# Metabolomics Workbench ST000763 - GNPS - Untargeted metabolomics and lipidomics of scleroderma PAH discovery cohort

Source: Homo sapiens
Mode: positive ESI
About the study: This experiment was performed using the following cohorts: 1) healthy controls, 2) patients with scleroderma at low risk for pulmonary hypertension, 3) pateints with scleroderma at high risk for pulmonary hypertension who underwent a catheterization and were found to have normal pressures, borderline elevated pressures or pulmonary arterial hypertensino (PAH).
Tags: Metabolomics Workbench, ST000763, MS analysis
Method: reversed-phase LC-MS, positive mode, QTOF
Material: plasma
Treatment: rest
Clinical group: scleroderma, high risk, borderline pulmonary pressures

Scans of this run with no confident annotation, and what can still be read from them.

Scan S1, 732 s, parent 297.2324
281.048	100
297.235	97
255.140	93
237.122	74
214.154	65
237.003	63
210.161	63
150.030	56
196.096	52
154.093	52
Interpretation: Not annotated.

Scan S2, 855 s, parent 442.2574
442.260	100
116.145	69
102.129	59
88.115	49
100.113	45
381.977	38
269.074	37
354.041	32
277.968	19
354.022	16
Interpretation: Low-mass fragments fit 102.129 C6H16N+, 100.113 C6H14N+.

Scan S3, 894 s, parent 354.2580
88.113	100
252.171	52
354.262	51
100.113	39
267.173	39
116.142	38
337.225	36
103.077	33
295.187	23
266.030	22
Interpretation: Low-mass fragments fit 100.113 C6H14N+, 88.113 C5H14N+.

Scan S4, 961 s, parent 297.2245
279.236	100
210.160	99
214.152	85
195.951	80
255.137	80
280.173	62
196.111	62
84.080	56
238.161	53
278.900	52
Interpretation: Low-mass fragments fit 84.080 C5H10N+. Often a marker: 84.080 (lysine or pipecolate immonium); isomers are possible.

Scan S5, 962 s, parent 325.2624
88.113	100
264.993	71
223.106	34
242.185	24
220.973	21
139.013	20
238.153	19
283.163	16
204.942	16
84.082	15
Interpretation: Low-mass fragments fit 88.113 C5H14N+, 84.082 C5H10N+. Often a marker: 84.082 (lysine or pipecolate immonium); isomers are possible.

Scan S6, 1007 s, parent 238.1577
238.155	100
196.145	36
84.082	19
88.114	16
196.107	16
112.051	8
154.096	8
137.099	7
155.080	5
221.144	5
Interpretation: Unassigned.

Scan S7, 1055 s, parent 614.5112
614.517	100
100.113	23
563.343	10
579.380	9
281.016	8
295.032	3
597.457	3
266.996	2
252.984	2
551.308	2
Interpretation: Low-mass fragments fit 100.113 C6H14N+.
